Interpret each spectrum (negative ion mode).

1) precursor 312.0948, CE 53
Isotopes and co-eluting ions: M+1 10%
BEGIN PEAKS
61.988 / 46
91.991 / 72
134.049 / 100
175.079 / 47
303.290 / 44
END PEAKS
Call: Best ion formula, uncertain: C11H14N5O6-. Estimated probability 0.52. Retention 29.2 min.
Peak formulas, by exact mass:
  m/z 134.049 C7H6N2O-•

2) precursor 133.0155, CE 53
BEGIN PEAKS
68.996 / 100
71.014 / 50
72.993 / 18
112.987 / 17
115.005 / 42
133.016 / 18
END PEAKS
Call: Best ion formula, uncertain: C5HN4O-. This scan alone may not settle the call. Much of the strong signal is not assigned to this ion. The spectrum may be mixed. Retention 29.2 min.

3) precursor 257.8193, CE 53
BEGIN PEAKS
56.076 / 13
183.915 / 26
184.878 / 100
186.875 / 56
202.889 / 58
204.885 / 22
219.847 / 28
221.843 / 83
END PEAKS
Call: Reads as inorganic or metal-containing ion. Estimated probability 0.80. Retention 29.0 min.

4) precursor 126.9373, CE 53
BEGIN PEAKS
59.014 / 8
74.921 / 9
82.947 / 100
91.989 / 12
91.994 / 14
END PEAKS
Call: Precursor loses CO2 to 82.947. Formula: undetermined. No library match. Retention 29.0 min.

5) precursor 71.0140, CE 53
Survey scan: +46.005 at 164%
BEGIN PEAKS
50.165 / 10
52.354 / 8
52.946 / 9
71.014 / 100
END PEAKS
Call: Ion formula C3H3O2-; adduct and structure open. This scan alone may not settle the call. Retention 29.2 min.

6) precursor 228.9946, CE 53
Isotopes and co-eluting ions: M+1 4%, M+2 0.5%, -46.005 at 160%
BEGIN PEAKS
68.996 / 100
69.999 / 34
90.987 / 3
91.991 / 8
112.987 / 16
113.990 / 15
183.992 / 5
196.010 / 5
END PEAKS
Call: Best ion formula, uncertain: C4H3F6O4-. This scan alone may not settle the call. Estimated probability 0.80. Retention 29.4 min.
Peak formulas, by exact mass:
  m/z 68.996 CF3-

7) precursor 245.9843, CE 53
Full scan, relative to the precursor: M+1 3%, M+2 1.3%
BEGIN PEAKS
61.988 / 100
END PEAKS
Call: Tentative formulas, best first: C4H9NO7PS- (70% of fragment height). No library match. Retention 29.1 min.

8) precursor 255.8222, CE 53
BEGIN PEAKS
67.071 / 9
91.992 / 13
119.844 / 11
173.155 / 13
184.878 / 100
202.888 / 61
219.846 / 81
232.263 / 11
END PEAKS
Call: Reads as inorganic or metal-containing ion. Estimated probability 0.80. Retention 28.9 min.

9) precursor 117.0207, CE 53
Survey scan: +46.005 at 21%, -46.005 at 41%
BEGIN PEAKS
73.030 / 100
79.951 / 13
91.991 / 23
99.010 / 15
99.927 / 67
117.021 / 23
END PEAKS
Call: Precursor loses H2O to 99.010, CO2 to 73.030. By mass alone: 73.030 C3H5O2-. Formula: undetermined. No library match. Retention 29.0 min.

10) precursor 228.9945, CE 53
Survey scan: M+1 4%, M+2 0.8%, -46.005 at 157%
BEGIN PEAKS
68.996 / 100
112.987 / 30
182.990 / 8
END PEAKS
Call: Best ion formula, uncertain: C4H3F6O4-. Estimated probability 0.84. Retention 28.9 min.
Peak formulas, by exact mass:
  m/z 182.990 C3HF6O2- (CH2O2 lost)
  m/z 68.996 CF3-

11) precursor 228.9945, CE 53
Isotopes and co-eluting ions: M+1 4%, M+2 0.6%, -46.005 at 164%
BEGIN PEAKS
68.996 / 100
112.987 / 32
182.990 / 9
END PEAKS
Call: Best ion formula, uncertain: C4H3F6O4-. Estimated probability 0.84. Retention 29.3 min.
Peak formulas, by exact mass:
  m/z 182.990 C3HF6O2- (CH2O2 lost)
  m/z 68.996 CF3-

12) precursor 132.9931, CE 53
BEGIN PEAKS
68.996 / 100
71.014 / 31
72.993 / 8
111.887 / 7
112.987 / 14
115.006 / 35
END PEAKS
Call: By mass alone: 71.014 C3H3O2-. Formula: undetermined. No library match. The spectrum may be mixed. Retention 29.4 min.

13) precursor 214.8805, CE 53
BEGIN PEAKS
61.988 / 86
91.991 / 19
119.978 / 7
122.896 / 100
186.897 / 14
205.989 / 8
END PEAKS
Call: Reads as inorganic or metal-containing ion. Estimated probability 0.80. Retention 29.2 min.

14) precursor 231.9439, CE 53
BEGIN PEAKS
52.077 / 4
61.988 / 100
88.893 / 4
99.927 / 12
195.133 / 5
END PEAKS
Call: Reads as inorganic or metal-containing ion. This scan alone may not settle the call. Estimated probability 0.78. Retention 29.4 min.

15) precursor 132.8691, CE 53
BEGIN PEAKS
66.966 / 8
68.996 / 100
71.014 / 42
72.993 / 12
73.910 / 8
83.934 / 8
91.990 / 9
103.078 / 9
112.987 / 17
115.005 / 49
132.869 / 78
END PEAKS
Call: Formula: undetermined. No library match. The spectrum may be mixed. Retention 29.0 min.

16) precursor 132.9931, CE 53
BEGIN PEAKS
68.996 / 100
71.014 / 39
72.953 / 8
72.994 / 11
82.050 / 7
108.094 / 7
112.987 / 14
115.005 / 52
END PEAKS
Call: By mass alone: 71.014 C3H3O2-. Formula: undetermined. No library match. The spectrum may be mixed. Retention 28.9 min.

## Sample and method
Species: Mus musculus
MS platform: Thermo Q Exactive Orbitrap
Preparation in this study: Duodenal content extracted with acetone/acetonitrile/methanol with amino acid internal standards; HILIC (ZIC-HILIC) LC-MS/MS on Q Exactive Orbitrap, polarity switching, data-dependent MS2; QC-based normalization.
Time: 4 h after injection
Material: duodenum intestinal content
Treatment: intracerebroventricular leptin
Dose: 3 µg per mouse
Sample: treatment group: Leptin
Project: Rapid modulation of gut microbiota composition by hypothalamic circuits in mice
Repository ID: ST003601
